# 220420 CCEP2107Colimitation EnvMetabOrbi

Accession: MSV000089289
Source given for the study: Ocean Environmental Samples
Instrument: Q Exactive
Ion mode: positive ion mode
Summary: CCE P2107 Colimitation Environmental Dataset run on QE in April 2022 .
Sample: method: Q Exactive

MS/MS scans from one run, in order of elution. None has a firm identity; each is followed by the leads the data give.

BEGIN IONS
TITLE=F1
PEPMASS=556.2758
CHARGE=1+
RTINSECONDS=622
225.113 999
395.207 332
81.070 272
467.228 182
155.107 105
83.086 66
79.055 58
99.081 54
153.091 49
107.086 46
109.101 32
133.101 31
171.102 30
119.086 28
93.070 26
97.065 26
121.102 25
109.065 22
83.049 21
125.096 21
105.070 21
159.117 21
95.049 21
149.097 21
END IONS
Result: C27H42NO11+; most likely C27H38O11 as [M+NH4]+. No structure assigned. Likely class: Carboxylic acids and derivatives. Confidence 0.82.
Ranked candidates for C27H38O11 [M+NH4]+: C=CC(=O)OCC(CC)(COCCC(=O)OCC(CC)(COC(=O)C=C)COC(=O)C=C)COC(=O)C=C: 0.46; C=CC(=O)OCCC(=O)OCC(CC)(COCC(CC)(COC(=O)C=C)COC(=O)C=C)COC(=O)C=C (in silico): 0.04; not listed: 0.50
Peak assignments: 467.228 C24H35O9+ (C3H7NO2 lost); 395.207 C21H31O7+; 225.113 C12H17O4+; 155.107 C9H15O2+; 153.091 C9H13O2+; 107.086 C8H11+; 99.081 C6H11O+; 83.086 C6H11+; 81.070 C6H9+; 79.055 C6H7+

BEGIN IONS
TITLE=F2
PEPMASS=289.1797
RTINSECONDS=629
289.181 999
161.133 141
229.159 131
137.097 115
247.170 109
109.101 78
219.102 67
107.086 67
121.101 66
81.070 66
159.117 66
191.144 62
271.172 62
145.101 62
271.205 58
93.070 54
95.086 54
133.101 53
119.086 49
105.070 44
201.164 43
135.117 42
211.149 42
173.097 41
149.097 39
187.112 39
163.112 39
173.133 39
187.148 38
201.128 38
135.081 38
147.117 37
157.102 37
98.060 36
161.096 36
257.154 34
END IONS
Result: C18H25O3+; most likely C18H24O3 as [M+H]+. No structure assigned. Confidence 0.77.
Peak assignments: 289.181 C18H25O3+ precursor; 257.154 C17H21O2+ (CH4O lost); 247.170 C16H23O2+ (C2H2O lost); 229.159 C16H21O+ (C2H4O2 lost); 219.102 C13H15O3+ (C5H10 lost); 211.149 C16H19+ (C2H6O3 lost); 201.164 C15H21+ (C3H4O3 lost); 201.128 C14H17O+ (C4H8O2 lost); 191.144 C13H19O+ (C5H6O2 lost); 187.148 C14H19+; 187.112 C13H15O+; 173.133 C13H17+; 173.097 C12H13O+; 163.112 C11H15O+; 161.133 C12H17+; 161.096 C11H13O+; 159.117 C12H15+; 157.102 C12H13+; 149.097 C10H13O+; 147.117 C11H15+; 137.097 C9H13O+; 135.117 C10H15+; 135.081 C9H11O+; 121.101 C9H13+; 119.086 C9H11+; 109.101 C8H13+; 107.086 C8H11+; 105.070 C8H9+; 95.086 C7H11+; 93.070 C7H9+; 81.070 C6H9+

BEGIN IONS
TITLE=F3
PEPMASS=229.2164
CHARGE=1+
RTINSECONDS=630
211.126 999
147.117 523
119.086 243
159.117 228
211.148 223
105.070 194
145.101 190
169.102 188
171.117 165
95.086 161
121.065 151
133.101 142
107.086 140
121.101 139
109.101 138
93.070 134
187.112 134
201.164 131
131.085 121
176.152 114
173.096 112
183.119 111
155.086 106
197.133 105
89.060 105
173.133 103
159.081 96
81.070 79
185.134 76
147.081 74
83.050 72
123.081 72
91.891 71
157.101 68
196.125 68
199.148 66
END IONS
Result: The ion is C14H29O2+. This scan alone may not settle the call.

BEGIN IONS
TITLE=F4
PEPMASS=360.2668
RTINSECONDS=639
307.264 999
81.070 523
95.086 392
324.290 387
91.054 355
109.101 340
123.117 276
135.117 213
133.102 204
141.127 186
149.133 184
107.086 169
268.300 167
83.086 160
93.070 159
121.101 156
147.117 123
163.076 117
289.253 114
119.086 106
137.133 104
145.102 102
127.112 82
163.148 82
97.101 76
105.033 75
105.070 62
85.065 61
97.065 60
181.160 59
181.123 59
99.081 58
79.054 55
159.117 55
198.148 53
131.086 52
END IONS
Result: Precursor loses HCl to 324.290. By mass alone: 163.148 C12H19+, 159.117 C12H15+, 149.133 C11H17+, 147.117 C11H15+, 141.127 C9H17O+, 137.133 C10H17+, 135.117 C10H15+, 131.086 C10H11+, 127.112 C8H15O+, 123.117 C9H15+, 121.101 C9H13+, 119.086 C9H11+, 109.101 C8H13+, 107.086 C8H11+, 105.070 C8H9+, 99.081 C6H11O+, 97.101 C7H13+, 97.065 C6H9O+, 95.086 C7H11+, 93.070 C7H9+, 91.054 C7H7+, 85.065 C5H9O+, 83.086 C6H11+, 81.070 C6H9+, 79.054 C6H7+. Formula: undetermined. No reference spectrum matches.

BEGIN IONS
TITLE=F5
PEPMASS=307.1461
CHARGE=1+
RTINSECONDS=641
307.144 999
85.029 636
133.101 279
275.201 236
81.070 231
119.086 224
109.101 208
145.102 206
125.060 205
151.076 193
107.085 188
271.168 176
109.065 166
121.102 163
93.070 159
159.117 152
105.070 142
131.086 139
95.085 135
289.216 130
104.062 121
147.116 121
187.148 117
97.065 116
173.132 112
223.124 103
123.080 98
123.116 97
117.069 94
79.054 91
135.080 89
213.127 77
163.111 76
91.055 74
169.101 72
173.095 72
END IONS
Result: By mass alone: 159.117 C12H15+, 151.076 C9H11O2+, 135.080 C9H11O+, 131.086 C10H11+, 125.060 C7H9O2+, 121.102 C9H13+, 119.086 C9H11+, 109.101 C8H13+, 109.065 C7H9O+, 107.085 C8H11+, 105.070 C8H9+, 97.065 C6H9O+, 95.085 C7H11+, 93.070 C7H9+, 91.055 C7H7+, 85.029 C4H5O2+, 81.070 C6H9+, 79.054 C6H7+. Formula: undetermined. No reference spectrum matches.
